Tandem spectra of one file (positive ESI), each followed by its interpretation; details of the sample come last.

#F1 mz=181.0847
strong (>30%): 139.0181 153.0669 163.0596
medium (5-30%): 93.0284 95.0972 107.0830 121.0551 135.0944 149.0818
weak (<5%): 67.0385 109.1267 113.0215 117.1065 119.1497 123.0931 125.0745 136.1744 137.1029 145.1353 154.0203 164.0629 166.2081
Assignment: Best ion formula, uncertain: C10H13O3+. A better scan would help confirm this. Much of the strong signal is not assigned to this ion. RT = 11.2 min

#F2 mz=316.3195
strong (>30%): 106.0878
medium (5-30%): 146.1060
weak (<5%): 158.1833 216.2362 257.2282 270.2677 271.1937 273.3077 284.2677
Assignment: Best ion formula, uncertain: C19H42NO2+. (p = 0.58). RT = 11.3 min

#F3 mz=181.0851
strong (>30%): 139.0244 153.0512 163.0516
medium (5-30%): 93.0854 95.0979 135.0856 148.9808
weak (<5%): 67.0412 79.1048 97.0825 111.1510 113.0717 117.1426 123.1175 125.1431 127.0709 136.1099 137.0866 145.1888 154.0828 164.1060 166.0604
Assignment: Best ion formula, uncertain: C10H13O3+. A better scan would help confirm this. Much of the strong signal is not assigned to this ion. RT = 11.3 min

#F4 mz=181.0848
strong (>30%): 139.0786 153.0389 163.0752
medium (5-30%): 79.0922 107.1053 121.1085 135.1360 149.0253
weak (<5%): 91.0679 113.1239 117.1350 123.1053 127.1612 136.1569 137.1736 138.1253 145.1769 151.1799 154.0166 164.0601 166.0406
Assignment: Best ion formula, uncertain: C10H13O3+. A better scan would help confirm this. Much of the strong signal is not assigned to this ion. RT = 11.2 min

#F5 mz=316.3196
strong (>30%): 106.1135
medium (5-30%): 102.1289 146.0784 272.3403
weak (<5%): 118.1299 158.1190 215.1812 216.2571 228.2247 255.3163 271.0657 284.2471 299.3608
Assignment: Best ion formula, uncertain: C19H42NO2+. A better scan would help confirm this. Much of the strong signal is not assigned to this ion. RT = 11.3 min

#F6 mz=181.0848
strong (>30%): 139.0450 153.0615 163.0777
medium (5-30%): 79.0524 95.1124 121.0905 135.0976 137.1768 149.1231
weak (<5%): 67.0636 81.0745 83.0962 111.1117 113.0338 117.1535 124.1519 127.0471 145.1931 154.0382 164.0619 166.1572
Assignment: Best ion formula, uncertain: C10H13O3+. A better scan would help confirm this. Much of the strong signal is not assigned to this ion. RT = 11.2 min

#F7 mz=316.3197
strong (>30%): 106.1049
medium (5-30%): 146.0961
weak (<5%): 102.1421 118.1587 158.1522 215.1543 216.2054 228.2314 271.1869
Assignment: Best ion formula, uncertain: C19H42NO2+. A better scan would help confirm this. Much of the strong signal is not assigned to this ion. RT = 11.3 min

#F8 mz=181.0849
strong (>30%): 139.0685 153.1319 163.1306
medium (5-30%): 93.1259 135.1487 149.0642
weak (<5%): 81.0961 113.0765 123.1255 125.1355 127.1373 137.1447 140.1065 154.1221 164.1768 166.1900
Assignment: Best ion formula, uncertain: C10H13O3+. A better scan would help confirm this. Much of the strong signal is not assigned to this ion. RT = 11.3 min

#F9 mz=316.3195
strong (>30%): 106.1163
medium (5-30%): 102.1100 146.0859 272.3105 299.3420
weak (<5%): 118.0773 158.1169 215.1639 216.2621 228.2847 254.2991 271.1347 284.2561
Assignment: Best ion formula, uncertain: C19H42NO2+. A better scan would help confirm this. Much of the strong signal is not assigned to this ion. RT = 11.3 min

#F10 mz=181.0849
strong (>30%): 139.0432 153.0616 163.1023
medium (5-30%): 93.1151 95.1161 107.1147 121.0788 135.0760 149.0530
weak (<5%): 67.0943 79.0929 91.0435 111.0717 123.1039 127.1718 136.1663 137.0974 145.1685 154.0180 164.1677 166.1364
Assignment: Best ion formula, uncertain: C10H13O3+. A better scan would help confirm this. Much of the strong signal is not assigned to this ion. RT = 11.3 min

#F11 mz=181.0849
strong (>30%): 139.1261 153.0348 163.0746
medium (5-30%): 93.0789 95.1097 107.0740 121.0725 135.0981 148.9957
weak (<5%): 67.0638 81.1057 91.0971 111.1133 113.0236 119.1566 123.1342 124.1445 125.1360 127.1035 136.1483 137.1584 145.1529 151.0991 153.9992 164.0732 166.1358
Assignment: Best ion formula, uncertain: C10H13O3+. A better scan would help confirm this. Much of the strong signal is not assigned to this ion. RT = 11.3 min

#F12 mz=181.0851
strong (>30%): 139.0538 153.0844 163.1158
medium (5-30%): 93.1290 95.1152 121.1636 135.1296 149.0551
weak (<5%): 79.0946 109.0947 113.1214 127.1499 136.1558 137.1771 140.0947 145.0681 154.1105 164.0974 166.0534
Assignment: Best ion formula, uncertain: C10H13O3+. A better scan would help confirm this. Much of the strong signal is not assigned to this ion. RT = 11.3 min

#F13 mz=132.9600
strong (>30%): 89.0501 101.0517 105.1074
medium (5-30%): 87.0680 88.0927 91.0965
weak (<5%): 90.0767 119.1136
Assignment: Likely inorganic or metal-containing ion. A better scan would help confirm this. (p = 0.78). RT = 11.2 min

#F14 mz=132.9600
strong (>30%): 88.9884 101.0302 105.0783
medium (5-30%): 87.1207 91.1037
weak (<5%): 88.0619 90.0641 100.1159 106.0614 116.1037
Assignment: Likely inorganic or metal-containing ion. A better scan would help confirm this. (p = 0.78). RT = 11.2 min

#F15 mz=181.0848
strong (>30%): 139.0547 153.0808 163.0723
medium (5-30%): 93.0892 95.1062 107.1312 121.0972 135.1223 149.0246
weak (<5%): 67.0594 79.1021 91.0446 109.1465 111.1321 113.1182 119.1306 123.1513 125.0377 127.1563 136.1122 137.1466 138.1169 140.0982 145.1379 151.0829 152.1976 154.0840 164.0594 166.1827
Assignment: Tentatively (2,6-diamino-7H-purin-8-yl)methanol, Nc1nc(N)c2[nH]c(CO)nc2n1 (C6H8N6O, [M+H]+). Much of the strong signal is not assigned to this ion. RT = 11.2 min

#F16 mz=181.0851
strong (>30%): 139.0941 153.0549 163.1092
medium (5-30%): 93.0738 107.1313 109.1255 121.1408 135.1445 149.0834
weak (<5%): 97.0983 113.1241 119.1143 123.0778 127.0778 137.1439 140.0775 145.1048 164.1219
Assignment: Best ion formula, uncertain: C10H13O3+. A better scan would help confirm this. Much of the strong signal is not assigned to this ion. RT = 11.3 min

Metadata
Organism: Homo sapiens
Acquired on: LTQ Orbitrap Velos (Thermo Scientific)
This injection: material: maternal plasma
Data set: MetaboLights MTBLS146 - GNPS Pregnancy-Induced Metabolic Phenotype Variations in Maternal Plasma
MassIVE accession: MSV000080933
